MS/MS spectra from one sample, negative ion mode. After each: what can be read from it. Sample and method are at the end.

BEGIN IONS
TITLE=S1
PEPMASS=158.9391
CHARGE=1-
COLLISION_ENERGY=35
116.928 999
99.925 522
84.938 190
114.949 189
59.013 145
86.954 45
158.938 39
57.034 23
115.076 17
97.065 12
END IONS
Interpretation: Likely inorganic or metal-containing ion. Confidence 0.80. Retention 1.1 min.

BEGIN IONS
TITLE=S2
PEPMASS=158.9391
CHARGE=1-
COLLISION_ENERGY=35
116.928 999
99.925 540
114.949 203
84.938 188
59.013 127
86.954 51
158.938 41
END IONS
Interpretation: Likely inorganic or metal-containing ion. Confidence 0.80. Retention 0.9 min.

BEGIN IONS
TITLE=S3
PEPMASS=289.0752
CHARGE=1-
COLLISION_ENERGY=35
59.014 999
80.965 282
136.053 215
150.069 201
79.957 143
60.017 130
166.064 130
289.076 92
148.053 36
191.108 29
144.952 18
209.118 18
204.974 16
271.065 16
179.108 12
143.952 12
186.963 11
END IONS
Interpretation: Tentative composition C12H17O6S-. Confidence 0.58. Retention 0.9 min.
Peak assignments: m/z 59.014 C2H3O2- | m/z 80.965 HO3S- | m/z 136.053 C8H8O2-• | m/z 150.069 C9H10O2-• | m/z 166.064 C9H10O3-• | m/z 289.076 precursor

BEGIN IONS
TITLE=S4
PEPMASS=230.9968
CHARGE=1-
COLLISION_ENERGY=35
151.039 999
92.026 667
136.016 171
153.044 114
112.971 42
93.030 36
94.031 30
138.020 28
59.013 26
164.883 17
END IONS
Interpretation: Tentatively methyl-4-hydroxybenzoate O-sulfate, COC(=O)c1ccc(OS(=O)(=O)O)cc1 or a related isomer (C8H8O6S, [M-H]-). Confidence 0.51. Retention 0.9 min.
Peak assignments: m/z 92.026 C6H4O-• | m/z 136.016 C7H4O3-• | m/z 151.039 C8H7O3- loss of SO3
Chance of each structure for C8H8O6S [M-H]-: methyl-4-hydroxybenzoate O-sulfate, COC(=O)c1ccc(OS(=O)(=O)O)cc1 0.44 | Vanillin-4-sulfate, COc1cc(C=O)ccc1OS(=O)(=O)O 0.04 | COC(=O)c1cccc(OS(=O)(=O)O)c1 (in silico) 0.03 | something else 0.49

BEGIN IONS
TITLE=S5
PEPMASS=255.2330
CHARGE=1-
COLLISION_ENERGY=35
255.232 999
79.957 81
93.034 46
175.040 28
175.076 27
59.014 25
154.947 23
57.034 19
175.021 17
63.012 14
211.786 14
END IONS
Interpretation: Tentative composition C16H31O2-. Retention 0.8 min.

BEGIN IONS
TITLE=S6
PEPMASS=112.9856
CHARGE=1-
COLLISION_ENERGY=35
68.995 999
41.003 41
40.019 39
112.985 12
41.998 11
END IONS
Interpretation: Tentatively Trifluoroacetic acid, O=C(O)C(F)(F)F or a related isomer (C2HF3O2, [M-H]-). Likely class: Carboxylic acids and derivatives. Confidence 0.52. Retention 0.9 min.
Peak assignments: m/z 68.995 CF3- loss of CO2 | m/z 112.985 precursor
Chance of each structure for C2HF3O2 [M-H]-: Trifluoroacetic acid, O=C(O)C(F)(F)F 0.49 | something else 0.51

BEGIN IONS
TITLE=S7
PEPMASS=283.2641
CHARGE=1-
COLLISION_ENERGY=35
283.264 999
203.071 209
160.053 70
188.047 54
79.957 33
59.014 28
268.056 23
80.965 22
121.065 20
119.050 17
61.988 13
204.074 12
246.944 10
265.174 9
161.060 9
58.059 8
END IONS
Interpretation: Tentative composition C18H35O2-. Retention 0.8 min.

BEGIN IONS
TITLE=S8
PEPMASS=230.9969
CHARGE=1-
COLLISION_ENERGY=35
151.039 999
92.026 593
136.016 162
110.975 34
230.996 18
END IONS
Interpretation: Tentatively methyl-4-hydroxybenzoate O-sulfate, COC(=O)c1ccc(OS(=O)(=O)O)cc1 or a related isomer (C8H8O6S, [M-H]-). Confidence 0.51. Retention 1.0 min.
Peak assignments: m/z 92.026 C6H4O-• | m/z 136.016 C7H4O3-• | m/z 151.039 C8H7O3- loss of SO3 | m/z 230.996 precursor
Chance of each structure for C8H8O6S [M-H]-: methyl-4-hydroxybenzoate O-sulfate, COC(=O)c1ccc(OS(=O)(=O)O)cc1 0.45 | Vanillin-4-sulfate, COc1cc(C=O)ccc1OS(=O)(=O)O 0.04 | COC(=O)c1cccc(OS(=O)(=O)O)c1 (in silico) 0.03 | something else 0.48

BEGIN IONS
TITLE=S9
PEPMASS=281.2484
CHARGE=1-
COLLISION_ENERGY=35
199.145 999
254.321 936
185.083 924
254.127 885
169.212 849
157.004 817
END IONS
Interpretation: Composition C18H33O2-; not identified further. May be an in-source fragment. Much of the strong signal is not assigned to this ion. Retention 1.0 min.

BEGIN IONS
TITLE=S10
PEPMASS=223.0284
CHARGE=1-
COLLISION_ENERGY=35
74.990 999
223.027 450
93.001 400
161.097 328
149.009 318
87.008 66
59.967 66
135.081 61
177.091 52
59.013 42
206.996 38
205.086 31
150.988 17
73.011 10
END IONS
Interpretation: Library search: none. No confident formula. By mass alone: 87.008 C3H3O3-. Retention 0.9 min.

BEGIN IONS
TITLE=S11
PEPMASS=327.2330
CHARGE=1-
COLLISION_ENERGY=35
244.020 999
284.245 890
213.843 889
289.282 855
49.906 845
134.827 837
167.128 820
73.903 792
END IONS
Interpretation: Composition C22H31O2-; not identified further. This scan alone may not settle the call. Much of the strong signal is not assigned to this ion. Retention 1.0 min.

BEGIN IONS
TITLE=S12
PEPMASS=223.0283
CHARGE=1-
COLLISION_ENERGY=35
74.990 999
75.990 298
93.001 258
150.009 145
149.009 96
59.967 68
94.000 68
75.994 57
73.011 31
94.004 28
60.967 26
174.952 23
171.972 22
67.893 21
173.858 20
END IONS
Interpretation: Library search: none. Candidate ion formulas, none certain: C7H11O6S- (score 0.40, explains 42%). Retention 1.0 min.

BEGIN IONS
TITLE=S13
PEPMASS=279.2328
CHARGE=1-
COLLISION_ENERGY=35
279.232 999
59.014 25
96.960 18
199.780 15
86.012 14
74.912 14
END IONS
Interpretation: Tentative composition C18H31O2-. May be an in-source fragment. Retention 1.1 min.

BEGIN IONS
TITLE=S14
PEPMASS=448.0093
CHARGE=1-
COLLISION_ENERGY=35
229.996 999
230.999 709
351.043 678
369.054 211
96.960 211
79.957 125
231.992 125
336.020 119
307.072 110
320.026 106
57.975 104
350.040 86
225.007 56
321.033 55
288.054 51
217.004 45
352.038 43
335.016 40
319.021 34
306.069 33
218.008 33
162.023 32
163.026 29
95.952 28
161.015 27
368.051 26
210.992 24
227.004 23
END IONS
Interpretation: Tentatively COc1c(OS(=O)(=O)O)ccnc1CS(=O)c1nc2ccc(OC(F)F)cc2[nH]1 or a related isomer (C15H13F2N3O7S2, [M-H]-). Confidence 0.52. Retention 0.9 min.
Peak assignments: m/z 57.975 CNS- | m/z 96.960 HO4S- | m/z 225.007 C6H9O7S- | m/z 307.072 C14H12FN2O5- | m/z 321.033 C14H10FN2O4S- | m/z 336.020 C14H9FN2O5S-• | m/z 351.043 C15H12FN2O5S- loss of FNO2S | m/z 352.038 C14H8F2N3O6- loss of CH4OS2
Chance of each structure for C15H13F2N3O7S2 [M-H]-: COc1c(OS(=O)(=O)O)ccnc1CS(=O)c1nc2ccc(OC(F)F)cc2[nH]1 0.39 | something else 0.61

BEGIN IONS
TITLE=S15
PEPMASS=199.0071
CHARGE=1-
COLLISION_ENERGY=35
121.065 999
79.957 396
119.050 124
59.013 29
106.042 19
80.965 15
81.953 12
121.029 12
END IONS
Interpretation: C8H7O4S-; most likely C8H8O4S as [M-H]-. No structure assigned. Much of the strong signal is not assigned to this ion. Retention 0.9 min.

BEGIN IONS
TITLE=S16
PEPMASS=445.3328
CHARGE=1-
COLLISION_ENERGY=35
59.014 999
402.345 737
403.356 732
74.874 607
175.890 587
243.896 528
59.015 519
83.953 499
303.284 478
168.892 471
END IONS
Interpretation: Composition C28H45O4-; not identified further. This scan alone may not settle the call. Much of the strong signal is not assigned to this ion. Retention 1.1 min.

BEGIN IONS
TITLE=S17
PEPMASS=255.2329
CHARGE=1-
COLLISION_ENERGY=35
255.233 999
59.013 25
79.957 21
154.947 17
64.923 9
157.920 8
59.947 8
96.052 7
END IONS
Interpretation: Tentative composition C16H31O2-. Retention 0.9 min.

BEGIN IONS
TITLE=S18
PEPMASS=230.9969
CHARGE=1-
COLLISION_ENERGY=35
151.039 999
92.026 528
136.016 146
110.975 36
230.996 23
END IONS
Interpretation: Tentatively methyl-4-hydroxybenzoate O-sulfate, COC(=O)c1ccc(OS(=O)(=O)O)cc1 or a related isomer (C8H8O6S, [M-H]-). Confidence 0.51. Retention 0.9 min.
Peak assignments: m/z 92.026 C6H4O-• | m/z 136.016 C7H4O3-• | m/z 151.039 C8H7O3- loss of SO3 | m/z 230.996 precursor
Chance of each structure for C8H8O6S [M-H]-: methyl-4-hydroxybenzoate O-sulfate, COC(=O)c1ccc(OS(=O)(=O)O)cc1 0.45 | Vanillin-4-sulfate, COc1cc(C=O)ccc1OS(=O)(=O)O 0.04 | COC(=O)c1cccc(OS(=O)(=O)O)c1 (in silico) 0.03 | something else 0.48

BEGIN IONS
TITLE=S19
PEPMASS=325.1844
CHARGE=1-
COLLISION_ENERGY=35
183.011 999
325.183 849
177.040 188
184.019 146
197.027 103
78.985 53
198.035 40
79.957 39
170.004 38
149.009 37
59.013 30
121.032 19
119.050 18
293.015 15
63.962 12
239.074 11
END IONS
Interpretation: Tentatively 4-dodecan-6-ylbenzenesulfonic acid, CCCCCCC(CCCCC)c1ccc(S(=O)(=O)O)cc1 or a related isomer (C18H30O3S, [M-H]-). Confidence 0.52. Retention 0.9 min.
Peak assignments: m/z 78.985 CH3O2S- | m/z 183.011 C8H7O3S- | m/z 184.019 C8H8O3S-• | m/z 197.027 C9H9O3S- | m/z 325.183 precursor
Chance of each structure for C18H30O3S [M-H]-: 4-dodecan-3-ylbenzenesulfonic acid, CCCCCCCCCC(CC)c1ccc(S(=O)(=O)O)cc1 0.30 | 4-dodecan-2-ylbenzenesulfonic acid, CCCCCCCCCCC(C)c1ccc(S(=O)(=O)O)cc1 0.09 | 4-dodecan-6-ylbenzenesulfonic acid, CCCCCCC(CCCCC)c1ccc(S(=O)(=O)O)cc1 0.03 | 4-(4,6,8-trimethylnonan-3-yl)benzenesulfonic acid, CCC(c1ccc(S(=O)(=O)O)cc1)C(C)CC(C)CC(C)C 0.03 | something else 0.55

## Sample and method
Source: Homo sapiens
Instrument: Thermo Orbitrap Fusion Lumos Tribrid
Run details: treatment: CD19 CAR T cell therapy; method: HILIC negative; clinical group: leukemia, long-term responder to CD19 CAR T therapy; time: day 28 after CAR T infusion; material: bone marrow serum; sample source: Bone marrow serum
Title: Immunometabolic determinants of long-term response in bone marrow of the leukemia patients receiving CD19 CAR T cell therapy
